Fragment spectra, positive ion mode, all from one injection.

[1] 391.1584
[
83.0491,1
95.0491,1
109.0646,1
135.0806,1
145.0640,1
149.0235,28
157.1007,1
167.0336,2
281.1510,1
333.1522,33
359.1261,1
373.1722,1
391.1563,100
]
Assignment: Ion C15H28NaO10+, likely [M+Na]+ of C15H28O10; structure open. This scan alone may not settle the call. (p = 0.70). Observed at 4.2 min.
Chance of each structure for C15H28O10 [M+Na]+: COC(=O)COCCOCCOCCOCCOCCOCC(=O)O (0.28); something else (0.72)

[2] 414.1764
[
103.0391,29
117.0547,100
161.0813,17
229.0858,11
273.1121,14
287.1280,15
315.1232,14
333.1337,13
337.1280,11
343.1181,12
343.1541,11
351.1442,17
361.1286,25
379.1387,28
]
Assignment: Main product ions: 379.1387 C19H23O8+, 361.1286 C19H21O7+, 117.0547 C5H9O3+, 103.0391 C4H7O3+. Ion formula probably C19H28NO9+. (p = 0.73). Observed at 4.2 min.

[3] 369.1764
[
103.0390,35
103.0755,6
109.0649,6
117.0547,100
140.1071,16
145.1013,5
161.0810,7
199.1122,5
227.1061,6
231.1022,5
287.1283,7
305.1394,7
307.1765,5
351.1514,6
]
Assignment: Ion C15H29O10+, likely [M+H]+ of C15H28O10; structure open. This scan alone may not settle the call. (p = 0.71). Observed at 4.2 min.
Chance of each structure for C15H28O10 [M+H]+: COC(=O)COCCOCCOCCOCCOCCOCC(=O)O (0.11); something else (0.89)

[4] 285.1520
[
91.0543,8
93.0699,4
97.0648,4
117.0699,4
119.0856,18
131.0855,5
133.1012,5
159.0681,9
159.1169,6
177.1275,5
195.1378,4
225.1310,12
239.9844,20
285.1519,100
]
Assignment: Main product ions: 225.1310 C13H21OS+, 159.1169 C12H15+, 119.0856 C9H11+, 91.0543 C7H7+. Ion formula probably C15H25O3S+. (p = 0.85). Observed at 4.1 min.

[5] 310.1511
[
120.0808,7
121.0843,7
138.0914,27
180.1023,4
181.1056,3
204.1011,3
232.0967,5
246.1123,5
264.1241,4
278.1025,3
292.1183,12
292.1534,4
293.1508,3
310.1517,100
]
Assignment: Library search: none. No confident formula. By mass alone: 138.0914 C8H12NO+, 120.0808 C8H10N+. Observed at 4.1 min.

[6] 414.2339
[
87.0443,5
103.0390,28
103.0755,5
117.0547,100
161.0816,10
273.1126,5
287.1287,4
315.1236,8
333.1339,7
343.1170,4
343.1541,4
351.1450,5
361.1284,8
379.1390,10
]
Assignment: Main product ions: 117.0547 C5H9O3+, 103.0390 C4H7O3+. Tentatively COC(=O)CCOCCOCCOCCOCCOCCOCC(=O)OC or a related isomer (C17H32O10, [M+NH4]+). Class: Carboxylic acids and derivatives. (p = 0.51). Observed at 4.2 min.
Chance of each structure for C17H32O10 [M+NH4]+: COC(=O)CCOCCOCCOCCOCCOCCOCC(=O)OC (0.27); COC(=O)CCOCCOCCOCCOCCOCCOCCC(=O)O (0.05); something else (0.68)

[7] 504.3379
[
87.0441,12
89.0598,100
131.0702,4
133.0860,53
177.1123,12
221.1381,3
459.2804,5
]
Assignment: Fragment formulas: 459.2804 C20H43O11+, 177.1123 C8H17O4+, 133.0860 C6H13O3+, 131.0702 C6H11O3+, 89.0598 C4H9O2+, 87.0441 C4H7O2+. [M+NH4]+ of C22H46O11; best candidate, uncertain: CCOCCOCCOCCOCCOCCOCCOCCOCCOCCOCCO. Class: Organooxygen compounds. (p = 0.64). Observed at 4.1 min.
Chance of each structure for C22H46O11 [M+NH4]+: CCOCCOCCOCCOCCOCCOCCOCCOCCOCCOCCO (0.64); OCCOCCOCCOCCOCCCCOCCOCCOCCOCCOCCO (0.03); something else (0.33)

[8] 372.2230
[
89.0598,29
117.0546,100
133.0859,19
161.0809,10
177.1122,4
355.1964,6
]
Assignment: Fragment formulas: 355.1964 C15H31O9+, 161.0809 C7H13O4+, 133.0859 C6H13O3+, 117.0546 C5H9O3+, 89.0598 C4H9O2+. [M+NH4]+ of C15H30O9, probably COC(=O)COCCOCCOCCOCCOCCOCCO. Class: Carboxylic acids and derivatives. (p = 0.73). Observed at 4.1 min.
Chance of each structure for C15H30O9 [M+NH4]+: COC(=O)COCCOCCOCCOCCOCCOCCO (0.73); O=C(O)CCOCCOCCOCCOCCOCCOCCO (0.05); something else (0.22)

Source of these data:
Source given for the study: environmental samples
Mass spectrometer: Q Exactive
Run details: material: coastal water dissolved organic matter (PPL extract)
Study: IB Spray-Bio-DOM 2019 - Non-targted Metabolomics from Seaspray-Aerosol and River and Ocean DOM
